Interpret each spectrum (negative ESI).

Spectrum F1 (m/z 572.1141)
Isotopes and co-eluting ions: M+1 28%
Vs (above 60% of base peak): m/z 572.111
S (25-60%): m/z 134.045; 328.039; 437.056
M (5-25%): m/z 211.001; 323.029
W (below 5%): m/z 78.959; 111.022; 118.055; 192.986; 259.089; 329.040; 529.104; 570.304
Tentatively Nc1ncnc2c1ncn2C1OC(CO)C(O)C1OP(=O)(O)OCC1OC(n2ccc(=O)[nH]c2=O)C(O)C1O or a related isomer (C19H24N7O12P, [M-H]-). Estimated probability 0.52. Retention time: 5.7 min.
Peaks:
  m/z 78.959 O3P-
  m/z 111.022 C2H8O3P-
  m/z 529.104 C18H22N6O11P- (loss of HNCO)
  m/z 572.111 C19H23N7O12P- precursor
Possible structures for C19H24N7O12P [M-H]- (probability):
  Nc1ncnc2c1ncn2C1OC(CO)C(OP(=O)(O)OCC2OC(n3ccc(=O)[nH]c3=O)C(O)C2O)C1O, p=0.30
  Uridylyladenosine, Nc1ncnc2c1ncn2C1OC(COP(=O)(O)OC2C(CO)OC(n3ccc(=O)[nH]c3=O)C2O)C(O)C1O, p=0.15
  Nc1ncnc2c1ncn2C1OC(CO)C(O)C1OP(=O)(O)OCC1OC(n2ccc(=O)[nH]c2=O)C(O)C1O, p=0.07
  Nc1ncnc2c1ncn2C1OC(COP(=O)(O)OC2C(O)C(CO)OC2n2ccc(O)nc2=O)C(O)C1O, p=0.05
  not listed, p=0.43

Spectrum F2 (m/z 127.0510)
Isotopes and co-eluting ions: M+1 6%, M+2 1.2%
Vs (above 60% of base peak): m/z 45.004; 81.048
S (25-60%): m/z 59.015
Tentative composition C5H7N2O2-. Retention time: 5.8 min.

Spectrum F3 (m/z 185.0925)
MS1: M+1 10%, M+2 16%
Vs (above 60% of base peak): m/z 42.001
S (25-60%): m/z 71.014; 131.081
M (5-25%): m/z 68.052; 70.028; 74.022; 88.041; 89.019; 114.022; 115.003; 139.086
Tentative composition C8H13N2O3-. This scan alone may not settle the call. Some main peaks are unassigned, so the spectrum may be mixed. Retention time: 5.8 min.

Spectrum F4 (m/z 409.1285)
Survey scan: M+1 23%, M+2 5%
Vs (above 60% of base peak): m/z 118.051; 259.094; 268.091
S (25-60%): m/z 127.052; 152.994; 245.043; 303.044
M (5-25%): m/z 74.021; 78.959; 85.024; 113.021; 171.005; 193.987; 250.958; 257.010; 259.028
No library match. No confident formula. Neutral losses: C12H20O10 to 85.024. Small ions: 118.051 C4H8NO3-. Retention time: 5.8 min.

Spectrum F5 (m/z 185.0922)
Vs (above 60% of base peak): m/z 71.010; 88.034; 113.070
Tentative composition C8H13N2O3-. This scan alone may not settle the call. Some main peaks are unassigned, so the spectrum may be mixed. The spectrum may be mixed. Retention time: 5.8 min.

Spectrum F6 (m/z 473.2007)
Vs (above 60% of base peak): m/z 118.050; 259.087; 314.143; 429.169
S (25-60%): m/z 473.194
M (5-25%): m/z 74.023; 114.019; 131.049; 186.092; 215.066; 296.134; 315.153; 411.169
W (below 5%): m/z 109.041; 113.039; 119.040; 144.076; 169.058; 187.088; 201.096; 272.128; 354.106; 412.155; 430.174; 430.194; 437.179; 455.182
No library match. No confident formula. Small ions: 118.050 C4H8NO3-, 114.019 C4H4NO3-. Retention time: 5.7 min.

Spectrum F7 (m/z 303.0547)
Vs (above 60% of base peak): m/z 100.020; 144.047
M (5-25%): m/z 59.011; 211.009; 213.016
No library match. Tentative formulas, best first: C13H11N4O3S- (100% of fragment height). Retention time: 5.7 min.

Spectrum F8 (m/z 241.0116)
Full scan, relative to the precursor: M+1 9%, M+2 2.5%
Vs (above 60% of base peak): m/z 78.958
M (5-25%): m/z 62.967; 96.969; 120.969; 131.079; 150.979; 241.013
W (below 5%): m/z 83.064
The ion is C6H10O8P-. This scan alone may not settle the call. Retention time: 5.8 min.

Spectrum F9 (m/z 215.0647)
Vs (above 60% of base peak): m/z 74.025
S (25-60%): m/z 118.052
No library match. No confident formula. Small ions: 118.052 C4H8NO3-, 74.025 C2H4NO2-. Commonly read as 74.025 (glycinate), though other structures fit. Retention time: 5.8 min.

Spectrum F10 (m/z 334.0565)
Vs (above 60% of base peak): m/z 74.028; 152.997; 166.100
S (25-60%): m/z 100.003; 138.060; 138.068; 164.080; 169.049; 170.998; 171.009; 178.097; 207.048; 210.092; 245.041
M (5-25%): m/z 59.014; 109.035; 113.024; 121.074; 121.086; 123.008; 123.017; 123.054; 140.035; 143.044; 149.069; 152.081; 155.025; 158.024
Tentative composition C9H13N5O7P-. This scan alone may not settle the call. Retention time: 5.8 min.

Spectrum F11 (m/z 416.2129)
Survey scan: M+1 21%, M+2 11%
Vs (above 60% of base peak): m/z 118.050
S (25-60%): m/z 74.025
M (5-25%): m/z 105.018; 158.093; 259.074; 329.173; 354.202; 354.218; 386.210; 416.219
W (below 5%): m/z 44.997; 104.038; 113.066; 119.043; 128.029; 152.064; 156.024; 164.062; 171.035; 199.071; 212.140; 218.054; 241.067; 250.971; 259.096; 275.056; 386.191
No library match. No confident formula. Small ions: 118.050 C4H8NO3-, 74.025 C2H4NO2-. Commonly read as 74.025 (glycinate), though other structures fit. Retention time: 5.8 min.

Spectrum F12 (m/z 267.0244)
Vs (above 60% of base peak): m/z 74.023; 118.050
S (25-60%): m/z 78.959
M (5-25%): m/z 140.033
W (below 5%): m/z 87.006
The ion is C6H13NaO8P-. This ion alone may not settle the call. Some main peaks are unassigned, so the spectrum may be mixed. Retention time: 5.8 min.

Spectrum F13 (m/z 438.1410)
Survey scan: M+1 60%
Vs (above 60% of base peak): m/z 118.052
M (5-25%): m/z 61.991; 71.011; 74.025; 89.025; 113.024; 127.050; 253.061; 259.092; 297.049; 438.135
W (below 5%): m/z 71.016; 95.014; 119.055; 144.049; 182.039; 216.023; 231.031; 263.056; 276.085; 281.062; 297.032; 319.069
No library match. No confident formula. Small ions: 118.052 C4H8NO3-, 113.024 C5H5O3-, 89.025 C3H5O3-, 74.025 C2H4NO2-. Commonly read as 113.024 (hexuronic acid or hexose fragment), though other structures fit. Retention time: 5.8 min.

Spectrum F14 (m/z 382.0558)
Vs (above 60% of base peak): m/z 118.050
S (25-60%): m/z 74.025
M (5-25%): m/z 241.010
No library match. No confident formula. Small ions: 118.050 C4H8NO3-, 74.025 C2H4NO2-. Commonly read as 74.025 (glycinate), though other structures fit. Retention time: 5.7 min.

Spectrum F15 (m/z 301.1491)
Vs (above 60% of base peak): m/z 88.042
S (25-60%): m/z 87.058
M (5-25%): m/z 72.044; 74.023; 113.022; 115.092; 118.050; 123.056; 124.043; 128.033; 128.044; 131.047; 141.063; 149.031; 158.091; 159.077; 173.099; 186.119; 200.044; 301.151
The ion is C12H21N4O5-. This scan alone may not settle the call. Some main peaks are unassigned, so the spectrum may be mixed. Retention time: 5.8 min.

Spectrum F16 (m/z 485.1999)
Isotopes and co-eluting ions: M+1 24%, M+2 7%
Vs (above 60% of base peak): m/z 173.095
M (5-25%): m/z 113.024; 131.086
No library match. No confident formula. Small ions: 131.086 C10H11-, 113.024 C5H5O3-. Retention time: 5.8 min.

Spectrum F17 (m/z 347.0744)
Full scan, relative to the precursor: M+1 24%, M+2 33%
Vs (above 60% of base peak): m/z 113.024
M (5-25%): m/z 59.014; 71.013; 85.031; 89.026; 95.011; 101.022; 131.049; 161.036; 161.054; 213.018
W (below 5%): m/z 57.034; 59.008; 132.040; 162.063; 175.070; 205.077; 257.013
Tentative composition C11H20ClO10-. This ion alone may not settle the call. Estimated probability 0.61. Retention time: 5.8 min.
Peaks:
  m/z 57.034 C3H5O-
  m/z 59.014 C2H3O2-
  m/z 113.024 C5H5O3-
  m/z 161.036 C7H10ClO2-

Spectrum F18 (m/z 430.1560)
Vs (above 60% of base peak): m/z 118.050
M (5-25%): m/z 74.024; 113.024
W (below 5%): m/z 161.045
Tentative composition C15H28NO13-. Estimated probability 0.50. Retention time: 5.7 min.
Peaks:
  m/z 74.024 C2H4NO2-
  m/z 113.024 C5H5O3-
  m/z 118.050 C4H8NO3-
  m/z 161.045 C6H9O5-

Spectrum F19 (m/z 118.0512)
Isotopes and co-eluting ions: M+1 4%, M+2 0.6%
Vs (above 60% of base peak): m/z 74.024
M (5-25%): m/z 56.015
Likely threonine, CC(O)C(N)C(=O)O (C4H9NO3, [M-H]-). Estimated probability 0.73. Retention time: 5.7 min.
Peaks:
  m/z 56.015 C2H2NO- (loss of C2H6O2)
  m/z 74.024 C2H4NO2- glycinate
Possible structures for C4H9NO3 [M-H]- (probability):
  threonine, CC(O)C(N)C(=O)O, p=0.73
  1-amino-1,3-dihydroxybutan-2-one, CC(O)C(=O)C(N)O, p=0.05
  CC(O)C(O)C=NO (in silico), p=0.03
  not listed, p=0.19

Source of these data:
Organism or sample type: Homo sapiens
Instrument: ABI Sciex 6600 TripleTOF
Genotype: circLARP2 knockout
Material: Cultured cells
Strain: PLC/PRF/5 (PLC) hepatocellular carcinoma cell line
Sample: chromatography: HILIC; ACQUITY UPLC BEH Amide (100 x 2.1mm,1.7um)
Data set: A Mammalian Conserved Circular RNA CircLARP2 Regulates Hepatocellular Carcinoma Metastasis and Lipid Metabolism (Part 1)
